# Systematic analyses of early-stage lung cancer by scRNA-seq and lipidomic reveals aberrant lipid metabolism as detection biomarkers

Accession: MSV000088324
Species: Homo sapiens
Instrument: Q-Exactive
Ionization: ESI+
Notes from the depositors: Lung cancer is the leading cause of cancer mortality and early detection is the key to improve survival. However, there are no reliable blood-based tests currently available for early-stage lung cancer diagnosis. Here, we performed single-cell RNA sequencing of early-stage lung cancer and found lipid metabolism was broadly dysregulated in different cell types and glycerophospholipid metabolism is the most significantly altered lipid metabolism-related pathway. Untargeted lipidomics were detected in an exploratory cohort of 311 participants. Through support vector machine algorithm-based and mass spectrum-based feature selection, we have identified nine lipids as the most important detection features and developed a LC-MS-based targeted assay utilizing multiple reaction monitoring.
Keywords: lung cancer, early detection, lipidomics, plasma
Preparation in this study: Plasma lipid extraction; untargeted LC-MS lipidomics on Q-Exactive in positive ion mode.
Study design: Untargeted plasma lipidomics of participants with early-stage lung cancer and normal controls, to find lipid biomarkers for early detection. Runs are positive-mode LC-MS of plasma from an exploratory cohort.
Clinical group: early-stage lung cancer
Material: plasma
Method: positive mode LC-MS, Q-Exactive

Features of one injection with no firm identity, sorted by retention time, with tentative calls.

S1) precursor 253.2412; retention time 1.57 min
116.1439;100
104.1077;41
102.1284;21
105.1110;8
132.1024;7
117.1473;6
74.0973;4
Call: Low-mass fragments fit 116.1439 C7H18N+, 102.1284 C6H16N+.

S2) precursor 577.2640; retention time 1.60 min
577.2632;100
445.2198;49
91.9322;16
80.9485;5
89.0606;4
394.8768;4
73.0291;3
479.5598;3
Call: Mass differences fit C5H8O4 to 445.2198. Low-mass fragments fit 89.0606 C4H9O2+, 73.0291 C3H5O2+.

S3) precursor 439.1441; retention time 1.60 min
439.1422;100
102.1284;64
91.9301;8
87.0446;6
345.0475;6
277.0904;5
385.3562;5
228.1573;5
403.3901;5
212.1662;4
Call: Low-mass fragments fit 102.1284 C6H16N+, 87.0446 C4H7O2+. Candidate ion formulas, none certain: C22H23N4O4S+ (68% of fragment height).

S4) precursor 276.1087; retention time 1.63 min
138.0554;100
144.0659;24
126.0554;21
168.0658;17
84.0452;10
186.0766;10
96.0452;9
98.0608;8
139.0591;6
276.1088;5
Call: Likely N-Acetylmuramic Acid, CC(=O)NC1C(O)OC(CO)C(O)C1OC(C)C(=O)O (C11H19NO8, [M+H-H2O]+). Class: Organooxygen compounds. Confidence 0.77.
Structure candidates, most likely first: N-Acetylmuramic Acid, CC(=O)NC1C(O)OC(CO)C(O)C1OC(C)C(=O)O as [M+H-H2O]+, p=0.77 | CC(O)=NC1C2OCC(O2)C(O)C1OC(C)C(=O)O as [M+H]+, p=0.13 | other, p=0.10
Assigned peaks: 84.0452 = C4H6NO+ (C7H12O6 lost) | 96.0452 = C5H6NO+ (C6H12O6 lost) | 98.0608 = C5H8NO+ (C6H10O6 lost) | 126.0554 = C6H8NO2+ (C5H10O5 lost) | 138.0554 = C7H8NO2+ (C4H10O5 lost) | 144.0659 = C6H10NO3+ (C5H8O4 lost) | 168.0658 = C8H10NO3+ (C3H8O4 lost) | 186.0766 = C8H12NO4+ (C3H6O3 lost) | 276.1088 = C11H18NO7+ (precursor)

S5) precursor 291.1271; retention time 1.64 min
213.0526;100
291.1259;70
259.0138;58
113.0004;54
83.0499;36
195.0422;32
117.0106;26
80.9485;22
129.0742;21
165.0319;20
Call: Mass differences fit C6H10O5 to 129.0742.

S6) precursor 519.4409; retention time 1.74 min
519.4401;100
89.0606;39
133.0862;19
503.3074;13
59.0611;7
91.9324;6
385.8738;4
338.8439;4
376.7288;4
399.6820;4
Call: Best ion formula, uncertain: C31H60NaO4+. This ion alone may not settle the call. Confidence 0.67.

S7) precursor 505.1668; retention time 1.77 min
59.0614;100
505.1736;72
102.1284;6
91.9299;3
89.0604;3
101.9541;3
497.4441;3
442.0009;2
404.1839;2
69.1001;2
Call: Best ion formula, uncertain: C20H34KO12+. This ion alone may not settle the call. Much of the strong signal is not assigned to this ion.

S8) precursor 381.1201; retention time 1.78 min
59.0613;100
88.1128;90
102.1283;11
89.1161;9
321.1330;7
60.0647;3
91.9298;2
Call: Low-mass fragments fit 102.1283 C6H16N+, 88.1128 C5H14N+, 59.0613 C2H7N2+.

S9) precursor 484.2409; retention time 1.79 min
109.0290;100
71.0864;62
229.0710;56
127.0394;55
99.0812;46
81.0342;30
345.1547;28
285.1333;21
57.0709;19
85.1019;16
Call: Tentatively CCCCCC(=O)OC1C(O)C(OCC(O)C(O)CO)OC(COC(C)=O)C1OC(C)=O or a related isomer (C20H34O12, [M+NH4]+). Class: Saccharolipids. Confidence 0.52.
Structure candidates for C20H34O12 [M+NH4]+, most likely first: CCCCCC(=O)OC1C(O)C(OCC(O)C(O)CO)OC(COC(C)=O)C1OC(C)=O, p=0.07 | CCCCCC(=O)OC1C(O)C(COC(C)=O)OC(OCC(O)C(O)CO)C1OC(C)=O (in silico), p=0.04 | CCCCCC(=O)OC1C(OCC(O)C(O)CO)OC(COC(C)=O)C(O)C1OC(C)=O, p=0.04 | other, p=0.85
Assigned peaks: 57.0709 = C4H9+ | 71.0864 = C5H11+ | 81.0342 = C5H5O+ | 85.1019 = C6H13+ | 99.0812 = C6H11O+ | 109.0290 = C6H5O2+ | 127.0394 = C6H7O3+ | 229.0710 = C10H13O6+

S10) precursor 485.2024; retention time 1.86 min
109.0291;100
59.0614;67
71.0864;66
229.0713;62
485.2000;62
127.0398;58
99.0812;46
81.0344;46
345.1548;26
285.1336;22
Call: Low-mass fragments fit 71.0864 C5H11+, 59.0614 C2H7N2+.

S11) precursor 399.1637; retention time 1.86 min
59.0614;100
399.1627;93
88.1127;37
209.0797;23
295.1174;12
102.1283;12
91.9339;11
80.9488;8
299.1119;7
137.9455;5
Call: Low-mass fragments fit 102.1283 C6H16N+, 88.1127 C5H14N+, 59.0614 C2H7N2+. Candidate ion formulas, none certain: C15H23N6O7+ (79% of fragment height).

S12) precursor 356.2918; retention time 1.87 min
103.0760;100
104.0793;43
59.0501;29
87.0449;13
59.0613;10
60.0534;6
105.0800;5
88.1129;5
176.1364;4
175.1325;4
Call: Likely formula C17H36O6 ([M+NH4]+, ion C17H40NO6+). What was isolated is the M+2 isotope of that ion. Confidence 0.73.

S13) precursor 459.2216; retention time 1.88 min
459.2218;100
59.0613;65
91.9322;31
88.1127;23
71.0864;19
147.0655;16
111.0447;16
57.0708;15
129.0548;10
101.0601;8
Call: Low-mass fragments fit 88.1127 C5H14N+, 71.0864 C5H11+, 59.0613 C2H7N2+, 57.0708 C4H9+.

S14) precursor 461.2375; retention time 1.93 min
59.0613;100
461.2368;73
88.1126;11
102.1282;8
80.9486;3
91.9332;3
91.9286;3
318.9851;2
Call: Low-mass fragments fit 102.1282 C6H16N+, 88.1126 C5H14N+, 59.0613 C2H7N2+.

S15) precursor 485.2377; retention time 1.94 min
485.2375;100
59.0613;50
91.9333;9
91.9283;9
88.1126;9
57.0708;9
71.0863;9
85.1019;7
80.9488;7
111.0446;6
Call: Low-mass fragments fit 88.1126 C5H14N+, 85.1019 C6H13+, 71.0863 C5H11+, 59.0613 C2H7N2+, 57.0708 C4H9+.

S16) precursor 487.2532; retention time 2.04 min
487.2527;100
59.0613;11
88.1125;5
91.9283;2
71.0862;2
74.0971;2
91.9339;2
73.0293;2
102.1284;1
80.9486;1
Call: Low-mass fragments fit 102.1284 C6H16N+, 88.1125 C5H14N+, 74.0971 C4H12N+, 73.0293 C3H5O2+, 71.0862 C5H11+, 59.0613 C2H7N2+.

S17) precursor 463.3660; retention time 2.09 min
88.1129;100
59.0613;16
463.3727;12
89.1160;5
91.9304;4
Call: Low-mass fragments fit 88.1129 C5H14N+, 59.0613 C2H7N2+. Candidate ion formulas, none certain: C26H47N4O3+ (80% of fragment height).

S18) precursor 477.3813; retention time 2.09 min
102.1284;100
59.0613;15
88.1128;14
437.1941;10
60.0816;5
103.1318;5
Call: Low-mass fragments fit 102.1284 C6H16N+, 88.1128 C5H14N+, 60.0816 C3H10N+, 59.0613 C2H7N2+. Candidate ion formulas, none certain: C27H49N4O3+ (76% of fragment height).

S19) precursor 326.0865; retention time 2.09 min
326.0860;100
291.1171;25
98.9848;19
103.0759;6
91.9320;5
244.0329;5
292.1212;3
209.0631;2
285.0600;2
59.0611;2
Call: Best structure, with high confidence: Midazolam, Cc1ncc2n1-c1ccc(Cl)cc1C(c1ccccc1F)=NC2 (C18H13ClFN3, [M+H]+).

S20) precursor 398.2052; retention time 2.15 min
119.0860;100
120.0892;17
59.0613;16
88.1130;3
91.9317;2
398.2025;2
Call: Best ion formula, uncertain: C24H29O5+. What was isolated is the M+1 isotope of that ion. Confidence 0.81.

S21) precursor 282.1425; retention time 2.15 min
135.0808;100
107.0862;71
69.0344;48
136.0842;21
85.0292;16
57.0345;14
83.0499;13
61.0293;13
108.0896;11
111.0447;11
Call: Low-mass fragments fit 85.0292 C4H5O2+, 61.0293 C2H5O2+, 57.0345 C3H5O+. Candidate ion formulas, none certain: C14H18F2N3O+ (58% of fragment height).

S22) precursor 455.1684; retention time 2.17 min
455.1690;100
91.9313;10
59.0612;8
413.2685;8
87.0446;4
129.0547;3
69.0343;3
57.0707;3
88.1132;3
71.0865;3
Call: Low-mass fragments fit 88.1132 C5H14N+, 87.0446 C4H7O2+, 71.0865 C5H11+, 59.0612 C2H7N2+, 57.0707 C4H9+.

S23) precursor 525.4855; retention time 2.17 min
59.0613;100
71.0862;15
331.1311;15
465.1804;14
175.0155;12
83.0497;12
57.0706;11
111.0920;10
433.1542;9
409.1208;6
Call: Low-mass fragments fit 111.0920 C6H11N2+, 71.0862 C5H11+, 59.0613 C2H7N2+, 57.0706 C4H9+.

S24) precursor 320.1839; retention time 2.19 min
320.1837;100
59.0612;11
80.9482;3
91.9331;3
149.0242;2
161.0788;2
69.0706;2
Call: Low-mass fragments fit 69.0706 C5H9+, 59.0612 C2H7N2+.

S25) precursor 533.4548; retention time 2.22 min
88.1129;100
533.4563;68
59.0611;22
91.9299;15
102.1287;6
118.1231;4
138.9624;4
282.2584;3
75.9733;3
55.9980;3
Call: Composition C32H62NaO4+; not identified further. This ion alone may not settle the call. Much of the strong signal is not assigned to this ion.

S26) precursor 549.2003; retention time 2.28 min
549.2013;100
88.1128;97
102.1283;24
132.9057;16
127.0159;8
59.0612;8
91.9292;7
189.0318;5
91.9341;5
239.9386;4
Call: Best ion formula, uncertain: C22H40NaO10P2+. This ion alone may not settle the call. Much of the strong signal is not assigned to this ion.

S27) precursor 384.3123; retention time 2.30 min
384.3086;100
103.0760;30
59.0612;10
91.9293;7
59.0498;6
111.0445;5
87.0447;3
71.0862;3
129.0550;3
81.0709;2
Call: Likely formula C20H43NO4 ([M+Na]+, ion C20H43NNaO4+). This ion alone may not settle the call. Confidence 0.71.
Assigned peaks: 59.0498 = C3H7O+ | 71.0862 = C5H11+ | 81.0709 = C6H9+ | 87.0447 = C4H7O2+ | 103.0760 = C5H11O2+ | 111.0445 = C6H7O2+ | 129.0550 = C6H9O3+ | 384.3086 = C20H43NNaO4+ (precursor)

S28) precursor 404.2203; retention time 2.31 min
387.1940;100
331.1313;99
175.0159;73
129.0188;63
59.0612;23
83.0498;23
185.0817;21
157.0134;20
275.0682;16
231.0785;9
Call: Reads as metal adduct ion. Confidence 0.57.

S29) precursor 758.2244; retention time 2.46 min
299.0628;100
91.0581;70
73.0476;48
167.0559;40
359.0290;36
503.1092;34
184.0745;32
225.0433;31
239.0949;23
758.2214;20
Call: Reads as siloxane background ion. Confidence 0.95.

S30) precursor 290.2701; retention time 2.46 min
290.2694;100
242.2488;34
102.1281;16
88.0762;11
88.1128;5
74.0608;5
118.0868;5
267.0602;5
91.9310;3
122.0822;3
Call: Likely formula C16H36NO3 ([M]+, ion C16H36NO3+). Confidence 0.72.
Structure candidates for C16H36NO3 [M]+, most likely first: dodecyl-hydroxy-bis(2-hydroxyethyl)azanium, CCCCCCCCCCCC[N+](O)(CCO)CCO, p=0.47 | CCCCCCCCCCCC[N+](CO)(CO)CCO (in silico), p=0.06 | other, p=0.47
Assigned peaks: 74.0608 = C3H8NO+ | 88.0762 = C4H10NO+ | 88.1128 = C5H14N+ | 102.1281 = C6H16N+ (C10H20O3 lost) | 118.0868 = C5H12NO2+ (C11H24O lost) | 122.0822 = C4H12NO3+ (C12H24 lost) | 242.2488 = C15H32NO+ (CH4O2 lost) | 290.2694 = C16H36NO3+ (precursor)
